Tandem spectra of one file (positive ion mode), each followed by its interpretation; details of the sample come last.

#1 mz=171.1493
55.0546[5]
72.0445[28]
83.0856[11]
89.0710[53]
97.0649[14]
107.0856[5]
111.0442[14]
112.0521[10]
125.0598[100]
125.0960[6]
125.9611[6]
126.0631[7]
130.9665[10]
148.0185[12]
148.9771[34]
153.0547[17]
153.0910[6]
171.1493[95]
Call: Ion formula C9H19N2O+; adduct and structure open. This scan alone may not settle the call. Retention 152 s.

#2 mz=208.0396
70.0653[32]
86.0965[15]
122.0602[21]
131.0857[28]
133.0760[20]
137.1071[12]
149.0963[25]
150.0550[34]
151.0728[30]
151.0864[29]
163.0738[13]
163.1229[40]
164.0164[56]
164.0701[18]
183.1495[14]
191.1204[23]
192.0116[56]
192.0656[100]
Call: Probably not a sample metabolite as such: calcium adduct ion, CaC7H10N3O2+. This scan alone may not settle the call. Retention 152 s.

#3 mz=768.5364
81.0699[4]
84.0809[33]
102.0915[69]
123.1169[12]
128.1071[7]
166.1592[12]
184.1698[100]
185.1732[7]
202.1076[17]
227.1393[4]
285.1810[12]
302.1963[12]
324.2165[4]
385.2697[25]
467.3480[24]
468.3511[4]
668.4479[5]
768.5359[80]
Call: Small ions: 166.1592 C11H20N+, 128.1071 C7H14NO+, 123.1169 C9H15+, 102.0915 C5H12NO+, 84.0809 C5H10N+. Possible markers: 84.0809 (lysine or pipecolate immonium). Retention 154 s.

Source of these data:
Source: Alternaria
MS platform: Q Exactive
Preparation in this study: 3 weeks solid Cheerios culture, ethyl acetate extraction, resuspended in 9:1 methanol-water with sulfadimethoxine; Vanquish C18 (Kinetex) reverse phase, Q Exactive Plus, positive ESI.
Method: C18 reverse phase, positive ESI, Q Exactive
Material: fungal culture extract
Time: 3 weeks
Extract: ethyl acetate
Study: Chemical and Genetic Fungal Diversity
